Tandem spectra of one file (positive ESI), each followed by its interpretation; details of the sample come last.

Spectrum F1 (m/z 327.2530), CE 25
89.0603 ... 50
95.0861 ... 80 [C7H11+]
109.1014 ... 48 [C8H13+]
117.8593 ... 37
127.1118 ... 71 [C8H15O+]
133.0870 ... 50
202.1372 ... 36
235.2066 ... 35 [C16H27O+ (loss of C3H8O3)]
303.0006 ... 35
327.2531 ... 100 [C19H35O4+ precursor]
ID: Ion formula probably C19H35O4+. RT = 268 s

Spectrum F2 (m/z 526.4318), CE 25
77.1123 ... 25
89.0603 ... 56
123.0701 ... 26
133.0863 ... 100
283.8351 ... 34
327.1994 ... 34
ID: Ion formula probably C27H60NO8+. A better scan would help confirm this. RT = 268 s

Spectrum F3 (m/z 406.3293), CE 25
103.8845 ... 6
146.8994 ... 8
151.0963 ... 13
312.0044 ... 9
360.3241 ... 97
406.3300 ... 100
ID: Ion formula probably C23H45NNaO3+. RT = 269 s

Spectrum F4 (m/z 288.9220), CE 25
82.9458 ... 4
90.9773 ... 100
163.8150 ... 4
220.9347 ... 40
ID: Likely inorganic or metal-containing ion. RT = 269 s

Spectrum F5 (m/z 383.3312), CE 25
81.0706 ... 10 [C6H9+]
95.0857 ... 6 [C7H11+]
179.7915 ... 7
207.0854 ... 7
383.3316 ... 100 [C27H43O+ precursor]
ID: Ion formula probably C27H43O+. RT = 269 s.
Candidates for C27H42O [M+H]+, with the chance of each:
  3,5-cholestadien-7-one, CC(C)CCCC(C)C1CCC2C3C(=O)C=C4C=CCCC4(C)C3CCC12C 0.42
  CC(C)CCCC(C)C1CCC2C3C(C=O)=C4C=CCCC4(C)C3CCC12C 0.06
  CC(C)CCCC(C)C1CCC2C3C=CC4=CCCC(=O)C4(C)C3CCC12C 0.04
  none of these 0.48

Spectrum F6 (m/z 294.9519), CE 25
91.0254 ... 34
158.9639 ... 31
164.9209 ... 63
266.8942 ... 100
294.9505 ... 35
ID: Likely inorganic or metal-containing ion. The spectrum may be mixed. RT = 270 s

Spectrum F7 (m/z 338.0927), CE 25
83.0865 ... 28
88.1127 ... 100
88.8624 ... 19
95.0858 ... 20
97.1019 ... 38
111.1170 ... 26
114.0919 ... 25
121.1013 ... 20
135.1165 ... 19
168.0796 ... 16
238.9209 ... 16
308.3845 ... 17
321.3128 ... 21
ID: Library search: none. No confident formula. Small ions: 121.1013 C9H13+, 114.0919 C6H12NO+, 111.1170 C8H15+, 97.1019 C7H13+, 95.0858 C7H11+, 88.1127 C5H14N+. The spectrum may be mixed. RT = 271 s

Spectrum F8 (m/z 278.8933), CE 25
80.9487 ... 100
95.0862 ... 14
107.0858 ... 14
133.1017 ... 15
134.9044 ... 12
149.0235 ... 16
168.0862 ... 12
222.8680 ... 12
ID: Likely inorganic or metal-containing ion. A better scan would help confirm this. The spectrum may be mixed. RT = 271 s

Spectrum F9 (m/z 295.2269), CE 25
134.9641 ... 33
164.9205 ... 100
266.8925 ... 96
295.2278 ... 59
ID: Ion formula probably C18H31O3+. A better scan would help confirm this. Some main peaks are unassigned, so the spectrum may be mixed. The spectrum may be mixed. RT = 271 s

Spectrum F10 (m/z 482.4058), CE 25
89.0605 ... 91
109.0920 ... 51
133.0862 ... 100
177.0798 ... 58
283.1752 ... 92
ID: Ion formula C25H56NO7+; adduct and structure open. A better scan would help confirm this. RT = 271 s

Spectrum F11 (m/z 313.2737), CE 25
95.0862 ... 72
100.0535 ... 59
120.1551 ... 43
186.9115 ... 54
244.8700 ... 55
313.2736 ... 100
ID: Ion formula probably C19H37O3+. The spectrum may be mixed. RT = 271 s

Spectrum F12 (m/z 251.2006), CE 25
81.0706 ... 18 [C6H9+]
85.0655 ... 11 [C5H9O+]
93.0706 ... 19 [C7H9+]
95.0865 ... 21 [C7H11+]
97.0653 ... 22 [C6H9O+]
109.1021 ... 11 [C8H13+]
113.0967 ... 11 [C7H13O+]
119.0863 ... 13 [C9H11+]
121.0657 ... 11 [C8H9O+]
121.1017 ... 22 [C9H13+]
127.1120 ... 14 [C8H15O+]
133.1013 ... 17 [C10H13+]
135.0806 ... 19 [C9H11O+]
135.1177 ... 11 [C10H15+]
139.0762 ... 10 [C8H11O2+]
141.1274 ... 11 [C9H17O+]
163.1120 ... 10 [C11H15O+ (loss of C5H12O)]
215.1796 ... 20 [C16H23+ (loss of 2 H2O)]
223.9769 ... 31
233.1904 ... 34 [C16H25O+ (loss of H2O)]
241.9875 ... 72
251.2009 ... 100 [C16H27O2+ precursor]
ID: Ion formula C16H27O2+; adduct and structure open. RT = 272 s

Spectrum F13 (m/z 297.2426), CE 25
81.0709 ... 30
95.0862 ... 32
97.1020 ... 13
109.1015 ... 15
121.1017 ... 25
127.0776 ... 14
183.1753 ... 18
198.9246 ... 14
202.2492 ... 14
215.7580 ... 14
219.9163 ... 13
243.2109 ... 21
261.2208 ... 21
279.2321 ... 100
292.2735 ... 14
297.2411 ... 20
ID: Ion formula C18H33O3+; adduct and structure open. RT = 272 s

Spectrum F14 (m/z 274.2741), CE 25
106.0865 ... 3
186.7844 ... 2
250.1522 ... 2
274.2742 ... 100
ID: Ion formula C16H36NO2+; adduct and structure open. RT = 273 s

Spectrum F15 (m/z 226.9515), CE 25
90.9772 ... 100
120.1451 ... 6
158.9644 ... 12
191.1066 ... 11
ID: Reads as salt cluster ion (C3HO4F3Na3+). RT = 274 s

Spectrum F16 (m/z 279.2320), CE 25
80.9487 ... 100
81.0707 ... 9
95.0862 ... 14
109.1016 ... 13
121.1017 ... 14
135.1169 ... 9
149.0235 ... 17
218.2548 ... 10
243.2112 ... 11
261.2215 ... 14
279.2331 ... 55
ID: Ion formula C18H31O2+; adduct and structure open. The spectrum may be mixed. RT = 274 s

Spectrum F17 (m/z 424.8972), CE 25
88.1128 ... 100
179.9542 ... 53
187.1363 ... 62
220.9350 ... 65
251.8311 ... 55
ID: Likely inorganic or metal-containing ion. A better scan would help confirm this. The spectrum may be mixed. RT = 275 s

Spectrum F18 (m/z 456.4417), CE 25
102.1346 ... 1
120.9017 ... 1
129.1639 ... 1
200.2011 ... 50 [C12H26NO+]
204.7922 ... 1
218.2121 ... 3 [C12H28NO2+]
283.2632 ... 37
298.8074 ... 1
456.4415 ... 100 [C28H58NO3+ precursor]
ID: Ion formula probably C28H58NO3+. A better scan would help confirm this. RT = 275 s

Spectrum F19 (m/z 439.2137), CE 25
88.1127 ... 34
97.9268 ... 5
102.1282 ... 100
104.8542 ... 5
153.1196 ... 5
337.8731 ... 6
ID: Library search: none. No confident formula. Small ions: 102.1282 C6H16N+, 88.1127 C5H14N+. RT = 275 s

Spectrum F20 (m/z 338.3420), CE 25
81.9275 ... 11
83.0863 ... 35 [C6H11+]
85.9004 ... 13
88.1127 ... 72 [C5H14N+]
95.0862 ... 14 [C7H11+]
97.1018 ... 28 [C7H13+]
100.0757 ... 12 [C5H10NO+]
109.1018 ... 26 [C8H13+]
111.1174 ... 16 [C8H15+]
303.3046 ... 21
321.3141 ... 23
338.3429 ... 100 [C22H44NO+ precursor]
ID: Likely the lipid FA 22:1 amide (C22H43NO, [M+H]+). RT = 276 s

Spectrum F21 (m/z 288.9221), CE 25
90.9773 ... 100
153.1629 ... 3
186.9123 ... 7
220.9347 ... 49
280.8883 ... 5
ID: Likely inorganic or metal-containing ion. RT = 277 s

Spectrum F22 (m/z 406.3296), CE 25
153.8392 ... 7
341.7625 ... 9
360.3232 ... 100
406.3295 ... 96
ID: Ion formula probably C23H45NNaO3+. A better scan would help confirm this. RT = 277 s

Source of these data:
Sample origin: Homo sapiens
Instrument: Thermo Q Exactive Orbitrap
Sample metadata: blank injection
Sample metadata: medium: DMEM with 10% fetal bovine serum; strain: RCC4; genotype: control shRNA (shNC); material: renal cancer cells; method: positive ion mode; extract: methanol-chloroform lipid extraction
Study: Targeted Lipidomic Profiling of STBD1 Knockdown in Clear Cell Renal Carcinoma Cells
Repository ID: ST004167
